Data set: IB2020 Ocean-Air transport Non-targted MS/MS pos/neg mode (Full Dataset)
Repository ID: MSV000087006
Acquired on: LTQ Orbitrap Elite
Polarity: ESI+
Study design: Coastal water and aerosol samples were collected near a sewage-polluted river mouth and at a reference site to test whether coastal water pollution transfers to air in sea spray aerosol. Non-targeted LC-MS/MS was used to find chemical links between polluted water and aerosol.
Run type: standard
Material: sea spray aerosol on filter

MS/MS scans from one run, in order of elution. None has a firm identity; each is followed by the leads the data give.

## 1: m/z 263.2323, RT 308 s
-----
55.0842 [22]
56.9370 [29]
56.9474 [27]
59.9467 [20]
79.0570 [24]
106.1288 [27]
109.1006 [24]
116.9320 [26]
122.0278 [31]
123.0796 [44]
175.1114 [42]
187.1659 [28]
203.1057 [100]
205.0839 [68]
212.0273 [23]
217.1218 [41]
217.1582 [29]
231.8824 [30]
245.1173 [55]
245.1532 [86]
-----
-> No confident match or formula.

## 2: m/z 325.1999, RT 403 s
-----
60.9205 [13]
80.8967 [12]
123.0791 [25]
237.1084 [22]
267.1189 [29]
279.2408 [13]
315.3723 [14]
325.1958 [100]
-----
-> Composition C18H29O5+; not identified further. This scan alone may not settle the call.

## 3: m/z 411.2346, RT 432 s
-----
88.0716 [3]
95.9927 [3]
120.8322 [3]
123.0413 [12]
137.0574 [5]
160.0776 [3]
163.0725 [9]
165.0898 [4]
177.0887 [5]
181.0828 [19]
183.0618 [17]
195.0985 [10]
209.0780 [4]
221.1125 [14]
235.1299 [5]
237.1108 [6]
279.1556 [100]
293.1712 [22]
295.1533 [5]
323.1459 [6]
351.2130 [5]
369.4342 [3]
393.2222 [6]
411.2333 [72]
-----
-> Tentative composition C20H36NaO7+. Another ion of the same compound would help confirm this.
Annotated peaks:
123.0413 C5H8NaO2+
137.0574 C6H10NaO2+
163.0725 C8H12NaO2+
177.0887 C9H14NaO2+
181.0828 C8H14NaO3+
183.0618 C7H12NaO4+
195.0985 C9H16NaO3+
235.1299 C12H20NaO3+
279.1556 C14H24NaO4+
293.1712 C15H26NaO4+
323.1459 C15H24NaO6+ (C5H12O lost)
351.2130 C18H32NaO5+ (C2H4O2 lost)
393.2222 C20H34NaO6+ (H2O lost)
411.2333 precursor

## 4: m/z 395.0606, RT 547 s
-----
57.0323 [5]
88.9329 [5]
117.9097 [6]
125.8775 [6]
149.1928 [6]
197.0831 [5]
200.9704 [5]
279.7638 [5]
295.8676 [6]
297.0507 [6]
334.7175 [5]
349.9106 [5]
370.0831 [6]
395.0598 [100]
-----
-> Reads as inorganic or metal-containing ion.

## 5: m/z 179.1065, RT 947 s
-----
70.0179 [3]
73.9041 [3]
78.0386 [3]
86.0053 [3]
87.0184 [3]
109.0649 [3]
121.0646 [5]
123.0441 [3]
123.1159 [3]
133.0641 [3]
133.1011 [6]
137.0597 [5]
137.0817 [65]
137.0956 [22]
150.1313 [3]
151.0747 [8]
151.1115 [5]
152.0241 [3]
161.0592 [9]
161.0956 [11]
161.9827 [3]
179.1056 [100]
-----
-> Composition C11H15O2+; not identified further.
